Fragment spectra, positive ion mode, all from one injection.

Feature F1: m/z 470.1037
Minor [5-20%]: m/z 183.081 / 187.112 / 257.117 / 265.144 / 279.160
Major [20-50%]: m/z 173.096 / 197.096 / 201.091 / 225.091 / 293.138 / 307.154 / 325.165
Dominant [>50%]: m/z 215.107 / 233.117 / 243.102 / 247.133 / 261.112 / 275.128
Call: Probably not a sample metabolite as such: calcium adduct ion, CaC18H26N2O8S+. RT = 9.5 min

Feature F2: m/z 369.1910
Minor [5-20%]: m/z 217.122 [C14H17O2+] / 241.123 [C16H17O2+]
Major [20-50%]: m/z 167.086 [C13H11+] / 181.101 [C14H13+] / 185.096 [C13H13O+] / 199.112 [C14H15O+] / 209.096 / 213.091 / 245.117 / 273.112 [C16H17O4+ (C3H12O3 lost)] / 277.144 [C16H21O4+ (C3H8O3 lost)] / 305.139 [C17H21O5+ (C2H8O2 lost)]
Dominant [>50%]: m/z 227.107 / 255.102 [C16H15O3+] / 259.133 [C16H19O3+] / 287.128 [C17H19O4+ (C2H10O3 lost)] / 319.154 [C18H23O5+ (CH6O2 lost)] / 337.165 [C18H25O6+ (CH4O lost)]
Call: Likely formula C19H28O7 ([M+H]+, ion C19H29O7+). RT = 9.5 min

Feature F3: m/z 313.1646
Minor [5-20%]: m/z 119.086 [C9H11+] / 129.070 [C10H9+] / 133.101 [C10H13+] / 143.086 [C11H11+] / 171.080 [C12H11O+] / 175.075 / 179.107 [C11H15O2+] / 193.122 [C12H17O2+] / 203.107 [C13H15O2+] / 207.101 [C12H15O3+] / 231.102 [C14H15O3+ (C2H10O3 lost)] / 253.143 [C14H21O4+ (C2H4O2 lost)]
Major [20-50%]: m/z 147.080 [C10H11O+] / 161.096 [C11H13O+] / 217.086 [C13H13O3+ (C3H12O3 lost)] / 249.112 [C14H17O4+ (C2H8O2 lost)]
Dominant [>50%]: m/z 189.091 / 221.117 [C13H17O3+ (C3H8O3 lost)]
Call: Likely formula C16H24O6 ([M+H]+, ion C16H25O6+). RT = 9.3 min

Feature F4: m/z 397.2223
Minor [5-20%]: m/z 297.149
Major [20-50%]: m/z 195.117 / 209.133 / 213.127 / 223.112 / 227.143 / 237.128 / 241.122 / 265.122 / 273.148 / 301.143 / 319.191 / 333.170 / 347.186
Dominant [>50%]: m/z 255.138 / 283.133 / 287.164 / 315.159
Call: Probably not a sample metabolite as such: calcium adduct ion, CaC15H37N2O7+. RT = 9.5 min

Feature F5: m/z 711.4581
Trace [<5%]: m/z 84.081 [C5H10N+] / 93.070 [C7H9+] / 122.096 [C8H12N+] / 150.128 [C10H16N+] / 164.107 [C10H14NO+] / 501.296 / 649.459 / 667.467 [C40H63N2O6+ (CO2 lost)] / 675.438 [C41H59N2O6+ (2 H2O lost)]
Minor [5-20%]: m/z 110.096 [C7H12N+] / 148.112 [C10H14N+] / 276.160 [C16H22NO3+] / 318.207 [C19H28NO3+] / 340.263 [C23H34NO+] / 519.306 [C28H43N2O7+]
Major [20-50%]: m/z 166.123 [C10H16NO+] / 693.448 [C41H61N2O7+ (H2O lost)]
Dominant [>50%]: m/z 711.458 [C41H63N2O8+ (precursor)]
Call: Tentative composition C41H63N2O8+. RT = 9.3 min

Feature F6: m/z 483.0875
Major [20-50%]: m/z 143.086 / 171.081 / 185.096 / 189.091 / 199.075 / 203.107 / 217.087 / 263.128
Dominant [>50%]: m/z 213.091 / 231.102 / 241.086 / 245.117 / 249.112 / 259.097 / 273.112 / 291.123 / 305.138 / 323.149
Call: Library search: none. Tentative formulas, best first: C23H24KO7S+ (93% of fragment height). Low-mass fragments fit 143.086 C11H11+. RT = 9.6 min

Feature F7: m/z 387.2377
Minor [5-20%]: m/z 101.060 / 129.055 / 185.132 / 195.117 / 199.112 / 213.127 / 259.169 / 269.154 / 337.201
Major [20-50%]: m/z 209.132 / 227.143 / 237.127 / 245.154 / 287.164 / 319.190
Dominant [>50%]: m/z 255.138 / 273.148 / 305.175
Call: Probably not a sample metabolite as such: calcium adduct ion, CaC15H38N3O4Na+. RT = 9.2 min

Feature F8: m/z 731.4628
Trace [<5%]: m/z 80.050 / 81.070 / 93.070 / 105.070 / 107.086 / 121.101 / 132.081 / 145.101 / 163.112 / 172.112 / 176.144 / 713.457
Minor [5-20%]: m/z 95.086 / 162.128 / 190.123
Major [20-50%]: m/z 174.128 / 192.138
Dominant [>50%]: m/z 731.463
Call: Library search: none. Tentative formulas, best first: C44H63N2O7+ (96% of fragment height). Low-mass fragments fit 174.128 C12H16N+, 172.112 C12H14N+, 163.112 C11H15O+, 162.128 C11H16N+, 121.101 C9H13+, 107.086 C8H11+, 105.070 C8H9+, 95.086 C7H11+, 93.070 C7H9+, 80.050 C5H6N+. RT = 9.4 min

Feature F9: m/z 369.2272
Minor [5-20%]: m/z 101.060 [C5H9O2+] / 129.055 [C6H9O3+] / 171.080 [C12H11O+] / 183.117 [C14H15+] / 185.132 [C14H17+] / 195.117 [C15H15+] / 199.112 [C14H15O+] / 213.127 / 259.169 [C17H23O2+]
Major [20-50%]: m/z 209.133 / 237.127 [C17H17O+] / 245.154 / 287.164 [C18H23O3+ (C2H10O3 lost)] / 305.175 [C18H25O4+ (C2H8O2 lost)] / 319.190 [C19H27O4+ (CH6O2 lost)]
Dominant [>50%]: m/z 227.143 / 255.138 [C17H19O2+] / 273.148 [C17H21O3+ (C3H12O3 lost)]
Call: Likely formula C20H32O6 ([M+H]+, ion C20H33O6+). RT = 9.2 min

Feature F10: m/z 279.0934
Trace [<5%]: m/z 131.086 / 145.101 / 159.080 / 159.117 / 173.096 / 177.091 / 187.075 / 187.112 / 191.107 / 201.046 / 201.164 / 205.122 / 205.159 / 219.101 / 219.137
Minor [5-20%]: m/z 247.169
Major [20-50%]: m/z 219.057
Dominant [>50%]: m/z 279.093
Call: The ion is C18H16OP+. RT = 9.2 min

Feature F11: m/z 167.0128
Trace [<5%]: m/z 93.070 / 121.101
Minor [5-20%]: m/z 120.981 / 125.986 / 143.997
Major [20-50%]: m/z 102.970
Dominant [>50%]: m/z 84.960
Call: Reads as inorganic or metal-containing ion. RT = 9.4 min

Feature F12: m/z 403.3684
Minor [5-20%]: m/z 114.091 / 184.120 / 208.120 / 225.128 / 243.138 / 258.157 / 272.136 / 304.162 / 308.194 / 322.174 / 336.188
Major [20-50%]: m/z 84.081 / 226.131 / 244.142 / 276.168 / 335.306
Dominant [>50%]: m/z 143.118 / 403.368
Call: The ion is C26H47N2O+. This scan alone may not settle the call. RT = 9.3 min

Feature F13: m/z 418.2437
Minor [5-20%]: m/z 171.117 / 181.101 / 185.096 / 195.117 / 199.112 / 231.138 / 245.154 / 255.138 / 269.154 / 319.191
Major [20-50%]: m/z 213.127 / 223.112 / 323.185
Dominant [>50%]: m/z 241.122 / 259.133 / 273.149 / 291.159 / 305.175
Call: Probably not a sample metabolite as such: calcium adduct ion, CaC15H39N4O5Na+. RT = 9.6 min

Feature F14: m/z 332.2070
Minor [5-20%]: m/z 149.096 [C10H13O+] / 155.086 [C12H11+] / 163.112 [C11H15O+] / 175.112 [C12H15O+] / 207.138 [C13H19O2+] / 233.117 [C14H17O3+ (C2H13NO3 lost)] / 239.165 [C14H23O3+ (C2H7NO3 lost)] / 283.154 [C15H23O5+ (CH7NO lost)]
Major [20-50%]: m/z 131.086 [C10H11+] / 145.101 [C11H13+] / 173.096 [C12H13O+] / 201.091 [C13H13O2+] / 205.122 [C13H17O2+] / 219.102 [C13H15O3+] / 223.133 [C13H19O3+]
Dominant [>50%]: m/z 191.107 / 251.128 [C14H19O4+ (C2H11NO2 lost)] / 301.165 [C15H25O6+ (CH5N lost)]
Call: Likely formula C16H26O6 ([M+NH4]+, ion C16H30NO6+). RT = 9.5 min

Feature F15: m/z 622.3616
Minor [5-20%]: m/z 93.070 [C7H9+] / 119.086 [C9H11+] / 121.101 [C9H13+] / 133.101 [C10H13+] / 135.117 [C10H15+] / 171.117 [C13H15+] / 349.274 [C22H37O3+] / 391.284 [C24H39O4+] / 421.311 [C29H41O2+] / 489.358
Major [20-50%]: m/z 81.070 [C6H9+] / 121.065 [C8H9O+] / 123.117 [C9H15+]
Dominant [>50%]: m/z 139.075 [C8H11O2+] / 439.321 [C29H43O3+] / 457.331 [C29H45O4+] / 475.342 [C29H47O5+] / 507.368
Call: Tentative composition C30H56NO10S+. RT = 9.2 min

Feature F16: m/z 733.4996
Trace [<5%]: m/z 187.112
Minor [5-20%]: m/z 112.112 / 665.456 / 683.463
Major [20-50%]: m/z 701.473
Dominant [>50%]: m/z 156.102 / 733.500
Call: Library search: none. Tentative formulas, best first: C41H69N2O9+ (89% of fragment height). Under C41H69N2O9+: assigned ions: 701.473 C40H65N2O8+, 683.463 C40H63N2O7+, 156.102 C8H14NO2+, 112.112 C7H14N+. Losses from the precursor: CH4O to 701.473. RT = 9.6 min

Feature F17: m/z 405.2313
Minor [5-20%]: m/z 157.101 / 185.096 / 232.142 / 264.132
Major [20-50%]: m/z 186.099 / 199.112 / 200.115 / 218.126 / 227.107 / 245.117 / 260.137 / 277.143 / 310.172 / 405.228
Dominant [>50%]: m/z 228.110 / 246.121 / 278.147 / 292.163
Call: Tentative composition C19H34NO8+. The selected precursor is its M+1 isotope peak. RT = 9.3 min

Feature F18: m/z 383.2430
Minor [5-20%]: m/z 269.118
Major [20-50%]: m/z 157.101 [C12H13+] / 181.101 [C14H13+] / 185.097 [C13H13O+] / 199.112 [C14H15O+] / 223.113 / 223.148 / 241.122 / 241.159 / 251.143 [C18H19O+] / 273.149 / 301.143 / 301.180 [C19H25O3+ (C2H10O3 lost)] / 319.154 / 319.191 [C19H27O4+ (C2H8O2 lost)] / 333.207 [C20H29O4+ (CH6O2 lost)]
Dominant [>50%]: m/z 269.154 [C18H21O2+] / 287.164 [C18H23O3+ (C3H12O3 lost)]
Call: Tentative composition C21H35O6+. RT = 9.6 min

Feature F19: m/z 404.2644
Minor [5-20%]: m/z 111.044 [C6H7O2+] / 171.081 [C12H11O+] / 185.133 [C14H17+] / 195.117 [C15H15+] / 209.133 [C16H17+] / 213.127 [C15H17O+] / 245.154 / 259.169 [C17H23O2+] / 269.154 / 305.139
Major [20-50%]: m/z 227.143 / 237.127 / 337.201 [C19H29O5+ (CH9NO2 lost)]
Dominant [>50%]: m/z 255.138 / 273.148 [C17H21O3+] / 287.164 [C18H23O3+] / 305.174 [C18H25O4+ (C2H13NO3 lost)] / 319.190 [C19H27O4+ (CH11NO3 lost)]
Call: Likely formula C20H34O7 ([M+NH4]+, ion C20H38NO7+). RT = 9.2 min

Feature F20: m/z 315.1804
Minor [5-20%]: m/z 117.070 [C9H9+] / 137.060 [C8H9O2+] / 149.096 [C10H13O+] / 159.080 [C11H11O+] / 163.112 [C11H15O+] / 177.091 / 223.132 [C13H19O3+ (C3H8O3 lost)] / 265.143 [C15H21O4+ (CH6O2 lost)] / 301.165 [C15H25O6+ (CH2 lost)]
Major [20-50%]: m/z 131.086 [C10H11+] / 145.101 [C11H13+] / 173.096 [C12H13O+] / 201.091 [C13H13O2+] / 205.122 [C13H17O2+] / 219.102 [C13H15O3+ (C3H12O3 lost)] / 251.128 [C14H19O4+ (C2H8O2 lost)]
Dominant [>50%]: m/z 191.107 / 233.117 [C14H17O3+ (C2H10O3 lost)]
Call: Likely formula C16H26O6 ([M+H]+, ion C16H27O6+). RT = 9.4 min

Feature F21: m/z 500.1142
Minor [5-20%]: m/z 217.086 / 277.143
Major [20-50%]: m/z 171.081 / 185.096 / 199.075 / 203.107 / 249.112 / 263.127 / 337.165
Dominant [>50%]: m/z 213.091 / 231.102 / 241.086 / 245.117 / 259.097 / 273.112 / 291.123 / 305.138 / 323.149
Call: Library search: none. No formula scored well. RT = 9.6 min

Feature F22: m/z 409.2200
Trace [<5%]: m/z 126.031 / 245.117 / 266.284
Minor [5-20%]: m/z 277.143 / 284.295
Major [20-50%]: m/z 409.222 [C20H34NaO7+ (precursor)]
Dominant [>50%]: m/z 363.178 [C18H28NaO6+ (C2H6O lost)]
Call: Tentative composition C20H34NaO7+. This ion alone may not settle the call. RT = 9.3 min

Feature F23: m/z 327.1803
Minor [5-20%]: m/z 129.070 [C10H9+] / 147.081 [C10H11O+] / 175.112 [C12H15O+]
Major [20-50%]: m/z 143.086 [C11H11+] / 157.101 [C12H13+] / 161.096 [C11H13O+] / 171.080 [C12H11O+] / 213.091 [C14H13O2+] / 217.122 [C14H17O2+] / 221.117 [C13H17O3+] / 235.133 [C14H19O3+ (C3H8O3 lost)] / 245.117 [C15H17O3+ (C2H10O3 lost)] / 277.144 [C16H21O4+ (CH6O2 lost)]
Dominant [>50%]: m/z 185.096 / 189.091 / 203.107 / 231.102 [C14H15O3+ (C3H12O3 lost)] / 263.128 [C15H19O4+ (C2H8O2 lost)]
Call: Likely formula C17H26O6 ([M+H]+, ion C17H27O6+). RT = 9.6 min

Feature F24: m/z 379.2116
Major [20-50%]: m/z 79.054 [C6H7+] / 81.070 [C6H9+] / 109.101 [C8H13+] / 121.101 [C9H13+] / 179.070 [C10H11O3+] / 269.154 [C18H21O2+] / 283.169 [C19H23O2+ (C2H8O4 lost)]
Dominant [>50%]: m/z 93.070 [C7H9+] / 95.086 [C7H11+] / 107.086 [C8H11+] / 121.065 [C8H9O+] / 139.075 [C8H11O2+] / 145.101 [C11H13+] / 163.075 [C10H11O2+] / 241.159 [C17H21O+] / 301.180 [C19H25O3+ (C2H6O3 lost)] / 329.175 [C20H25O4+ (CH6O2 lost)] / 379.213 [C21H31O6+ (precursor)]
Call: Likely formula C21H30O6 ([M+H]+, ion C21H31O6+). RT = 9.6 min

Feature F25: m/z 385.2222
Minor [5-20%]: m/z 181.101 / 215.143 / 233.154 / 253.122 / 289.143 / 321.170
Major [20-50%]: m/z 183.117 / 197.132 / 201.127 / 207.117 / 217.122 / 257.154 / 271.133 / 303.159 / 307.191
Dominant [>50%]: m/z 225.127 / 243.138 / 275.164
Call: Probably not a sample metabolite as such: calcium adduct ion, CaC14H37N2O7+. RT = 9.4 min

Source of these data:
Source given for the study: environmental samples
MS platform: Q Exactive
Preparation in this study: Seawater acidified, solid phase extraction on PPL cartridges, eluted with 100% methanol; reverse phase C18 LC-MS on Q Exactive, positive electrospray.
Extract: solid phase extraction (PPL), methanol
Method: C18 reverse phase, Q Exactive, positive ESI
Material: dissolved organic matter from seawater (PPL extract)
Project: Lab ETNP 2017 and 2018
Tags: DOM, marine metabolomes
MassIVE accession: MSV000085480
